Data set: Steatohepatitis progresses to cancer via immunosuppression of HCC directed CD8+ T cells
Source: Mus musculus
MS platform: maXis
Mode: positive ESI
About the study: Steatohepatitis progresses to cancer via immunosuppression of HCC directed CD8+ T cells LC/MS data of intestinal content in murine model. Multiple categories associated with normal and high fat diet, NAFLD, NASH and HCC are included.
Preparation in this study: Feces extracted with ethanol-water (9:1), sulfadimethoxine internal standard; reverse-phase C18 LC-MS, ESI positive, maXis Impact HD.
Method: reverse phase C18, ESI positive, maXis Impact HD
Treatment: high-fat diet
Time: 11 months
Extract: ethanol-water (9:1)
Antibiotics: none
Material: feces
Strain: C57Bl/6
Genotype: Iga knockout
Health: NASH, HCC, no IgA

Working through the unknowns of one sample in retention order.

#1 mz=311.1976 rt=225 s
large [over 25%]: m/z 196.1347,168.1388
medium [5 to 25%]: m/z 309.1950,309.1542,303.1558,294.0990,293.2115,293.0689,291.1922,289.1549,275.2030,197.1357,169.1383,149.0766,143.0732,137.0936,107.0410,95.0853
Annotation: Tentative composition C16H27N2O4+. A better scan would help confirm this.

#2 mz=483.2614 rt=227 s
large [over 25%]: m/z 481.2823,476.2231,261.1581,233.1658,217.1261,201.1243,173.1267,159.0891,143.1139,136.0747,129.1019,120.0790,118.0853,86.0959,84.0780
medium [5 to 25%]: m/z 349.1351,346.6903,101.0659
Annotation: Small ions: 129.1019 C6H13N2O+, 118.0853 C5H12NO2+, 86.0959 C5H12N+. Commonly read as 86.0959 (leucine or isoleucine immonium), though other structures fit. Formula: undetermined. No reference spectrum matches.

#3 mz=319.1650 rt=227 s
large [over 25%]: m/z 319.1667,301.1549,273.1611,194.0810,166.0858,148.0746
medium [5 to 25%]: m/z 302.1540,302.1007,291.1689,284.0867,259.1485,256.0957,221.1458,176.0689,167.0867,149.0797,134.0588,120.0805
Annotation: Precursor loses CO to 291.1689. Small ions: 166.0858 C9H12NO2+, 120.0805 C8H10N+. Formula: undetermined. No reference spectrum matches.

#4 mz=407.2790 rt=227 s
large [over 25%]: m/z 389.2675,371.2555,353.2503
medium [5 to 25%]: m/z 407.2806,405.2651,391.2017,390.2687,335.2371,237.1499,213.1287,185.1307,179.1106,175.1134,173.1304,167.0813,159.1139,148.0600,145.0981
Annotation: Likely formula C24H38O5 ([M+H]+, ion C24H39O5+).

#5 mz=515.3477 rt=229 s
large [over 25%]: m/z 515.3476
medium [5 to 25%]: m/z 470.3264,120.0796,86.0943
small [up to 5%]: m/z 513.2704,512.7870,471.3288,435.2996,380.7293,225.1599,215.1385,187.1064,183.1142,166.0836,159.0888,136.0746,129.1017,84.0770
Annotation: Tentative composition C30H47N2O5+.

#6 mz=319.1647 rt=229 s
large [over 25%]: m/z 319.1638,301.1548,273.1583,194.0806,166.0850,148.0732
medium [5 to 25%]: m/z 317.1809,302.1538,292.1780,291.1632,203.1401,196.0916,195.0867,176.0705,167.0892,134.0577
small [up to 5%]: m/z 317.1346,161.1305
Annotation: Likely formula C17H22N2O4 ([M+H]+, ion C17H23N2O4+). A better scan would help confirm this.
Chance of each structure for C17H22N2O4 [M+H]+: CCc1c(Cc2[nH]c(C(=O)O)c(C)c2CC)[nH]c(C(=O)O)c1C 0.17; other 0.83
Peaks: 166.0850 C9H12NO2+ loss of C8H11NO2; 176.0705 C10H10NO2+ loss of C7H13NO2; 194.0806 C10H12NO3+ loss of C7H11NO; 273.1583 C16H21N2O2+ loss of CH2O2; 319.1638 C17H23N2O4+ (precursor)

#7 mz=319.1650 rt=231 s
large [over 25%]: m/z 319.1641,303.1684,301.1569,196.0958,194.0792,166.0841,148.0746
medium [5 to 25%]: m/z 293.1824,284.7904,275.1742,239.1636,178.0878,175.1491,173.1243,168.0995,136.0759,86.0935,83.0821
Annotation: Tentative composition C17H23N2O4+.

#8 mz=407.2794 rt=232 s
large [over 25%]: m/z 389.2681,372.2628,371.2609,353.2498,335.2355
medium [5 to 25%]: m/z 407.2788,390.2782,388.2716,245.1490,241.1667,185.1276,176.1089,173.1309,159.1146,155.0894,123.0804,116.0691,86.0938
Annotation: Likely formula C24H38O5 ([M+H]+, ion C24H39O5+).

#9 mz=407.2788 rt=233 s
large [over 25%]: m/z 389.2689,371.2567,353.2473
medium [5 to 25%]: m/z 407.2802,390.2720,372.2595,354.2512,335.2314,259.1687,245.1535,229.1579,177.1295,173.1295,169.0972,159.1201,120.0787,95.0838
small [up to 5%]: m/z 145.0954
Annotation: Composition C24H39O5+; not identified further. A better scan would help confirm this.

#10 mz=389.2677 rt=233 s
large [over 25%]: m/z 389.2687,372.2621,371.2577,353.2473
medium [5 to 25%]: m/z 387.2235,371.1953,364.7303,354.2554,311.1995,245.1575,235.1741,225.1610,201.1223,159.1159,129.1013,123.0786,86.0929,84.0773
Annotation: Composition C24H37O4+; not identified further.

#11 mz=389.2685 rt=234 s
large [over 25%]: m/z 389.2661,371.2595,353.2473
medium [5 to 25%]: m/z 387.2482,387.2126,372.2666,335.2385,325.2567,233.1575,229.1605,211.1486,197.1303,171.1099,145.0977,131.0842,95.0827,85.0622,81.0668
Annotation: Small ions: 131.0842 C10H11+. Formula: undetermined. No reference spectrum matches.

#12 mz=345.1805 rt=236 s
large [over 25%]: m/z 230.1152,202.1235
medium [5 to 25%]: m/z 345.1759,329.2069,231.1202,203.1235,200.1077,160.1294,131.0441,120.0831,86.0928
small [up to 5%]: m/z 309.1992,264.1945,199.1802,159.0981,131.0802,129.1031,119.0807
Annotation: Tentative composition C19H25N2O4+. A better scan would help confirm this. Much of the strong signal is not assigned to this ion.

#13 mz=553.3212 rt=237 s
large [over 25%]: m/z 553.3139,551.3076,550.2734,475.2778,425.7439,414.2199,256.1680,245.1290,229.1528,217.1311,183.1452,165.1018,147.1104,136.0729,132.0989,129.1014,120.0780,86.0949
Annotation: Small ions: 165.1018 C9H13N2O+, 129.1014 C6H13N2O+. Formula: undetermined. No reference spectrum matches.

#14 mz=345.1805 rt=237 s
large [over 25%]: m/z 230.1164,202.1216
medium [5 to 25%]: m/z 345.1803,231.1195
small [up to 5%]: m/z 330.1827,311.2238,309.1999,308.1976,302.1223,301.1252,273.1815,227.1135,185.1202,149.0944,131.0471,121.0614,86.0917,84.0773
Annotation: Likely formula C19H24N2O4 ([M+H]+, ion C19H25N2O4+). A better scan would help confirm this.
Peaks: 149.0944 C10H13O+ loss of C9H12N2O3; 202.1216 C13H16NO+ loss of C6H9NO3; 230.1164 C14H16NO2+ loss of C5H9NO2; 345.1803 C19H25N2O4+ (precursor)

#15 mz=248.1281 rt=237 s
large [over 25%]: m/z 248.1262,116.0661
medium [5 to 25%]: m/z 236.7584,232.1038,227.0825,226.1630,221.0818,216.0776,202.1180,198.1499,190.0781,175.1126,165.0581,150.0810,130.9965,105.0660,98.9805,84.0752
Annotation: Tentative composition C14H18NO3+.

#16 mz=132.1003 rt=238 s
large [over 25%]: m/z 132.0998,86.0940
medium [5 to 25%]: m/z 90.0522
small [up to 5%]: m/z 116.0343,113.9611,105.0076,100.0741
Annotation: Precursor loses C3H6 to 90.0522, CH2O2 to 86.0940. Formula: undetermined. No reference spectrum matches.

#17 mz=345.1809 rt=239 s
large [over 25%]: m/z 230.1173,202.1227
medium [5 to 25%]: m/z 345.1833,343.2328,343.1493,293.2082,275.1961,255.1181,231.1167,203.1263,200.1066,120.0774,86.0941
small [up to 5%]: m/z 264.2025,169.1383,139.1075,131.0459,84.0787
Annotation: Tentative composition C19H25N2O4+. A better scan would help confirm this.

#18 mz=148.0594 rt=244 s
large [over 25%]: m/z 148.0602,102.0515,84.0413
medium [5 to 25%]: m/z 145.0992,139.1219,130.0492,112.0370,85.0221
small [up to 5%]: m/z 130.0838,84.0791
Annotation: Precursor loses H2O to 130.0492, 2 H2O to 112.0370. Small ions: 130.0492 C5H8NO3+. Formula: undetermined. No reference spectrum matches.

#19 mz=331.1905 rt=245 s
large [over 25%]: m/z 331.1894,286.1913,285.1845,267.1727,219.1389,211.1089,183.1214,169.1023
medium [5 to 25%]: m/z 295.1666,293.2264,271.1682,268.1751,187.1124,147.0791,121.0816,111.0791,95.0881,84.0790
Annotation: Precursor loses CH2O2 to 285.1845, C2H4O2 to 271.1682, CH2O2 + H2O to 267.1727. Formula: undetermined. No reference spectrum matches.

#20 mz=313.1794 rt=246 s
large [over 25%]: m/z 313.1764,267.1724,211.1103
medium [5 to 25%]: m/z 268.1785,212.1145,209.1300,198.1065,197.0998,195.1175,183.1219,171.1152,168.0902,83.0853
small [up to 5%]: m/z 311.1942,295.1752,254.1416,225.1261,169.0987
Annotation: Likely formula C20H24O3 ([M+H]+, ion C20H25O3+).
Peaks: 83.0853 C6H11+; 171.1152 C13H15+ loss of C7H10O3; 211.1103 C15H15O+ loss of C5H10O2; 225.1261 C16H17O+ loss of C4H8O2; 267.1724 C19H23O+ loss of CH2O2; 313.1764 C20H25O3+ (precursor)

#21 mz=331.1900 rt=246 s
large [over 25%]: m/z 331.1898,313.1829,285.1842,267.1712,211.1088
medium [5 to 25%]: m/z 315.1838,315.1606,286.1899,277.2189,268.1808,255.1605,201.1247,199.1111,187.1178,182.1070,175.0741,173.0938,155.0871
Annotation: Likely formula C20H26O4 ([M+H]+, ion C20H27O4+).

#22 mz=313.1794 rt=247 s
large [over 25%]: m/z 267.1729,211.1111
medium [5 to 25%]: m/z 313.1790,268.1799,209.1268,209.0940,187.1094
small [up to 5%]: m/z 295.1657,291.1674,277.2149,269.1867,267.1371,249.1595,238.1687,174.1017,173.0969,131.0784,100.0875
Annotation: Likely formula C20H24O3 ([M+H]+, ion C20H25O3+).
Peaks: 211.1111 C15H15O+ loss of C5H10O2; 267.1371 C18H19O2+ loss of C2H6O; 267.1729 C19H23O+ loss of CH2O2; 268.1799 C19H24O+•; 313.1790 C20H25O3+ (precursor)

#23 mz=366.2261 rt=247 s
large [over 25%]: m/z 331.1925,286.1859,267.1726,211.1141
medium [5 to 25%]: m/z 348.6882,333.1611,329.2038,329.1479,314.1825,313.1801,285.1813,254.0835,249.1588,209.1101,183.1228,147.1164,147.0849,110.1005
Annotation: Composition C20H32NO5+; not identified further. A better scan would help confirm this. Much of the strong signal is not assigned to this ion.

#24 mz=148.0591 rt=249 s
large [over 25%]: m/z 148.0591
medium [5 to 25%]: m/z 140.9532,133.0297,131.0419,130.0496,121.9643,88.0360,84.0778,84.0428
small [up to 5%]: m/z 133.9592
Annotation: Precursor loses CH2O2 + H2O to 84.0428. Small ions: 130.0496 C5H8NO3+. Formula: undetermined. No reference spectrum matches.

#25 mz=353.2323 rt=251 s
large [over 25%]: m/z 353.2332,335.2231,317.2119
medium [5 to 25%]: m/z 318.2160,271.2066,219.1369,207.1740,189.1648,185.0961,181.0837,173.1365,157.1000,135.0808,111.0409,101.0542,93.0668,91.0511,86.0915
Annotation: Precursor loses C6H10O4 to 207.1740. Formula: undetermined. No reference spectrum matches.
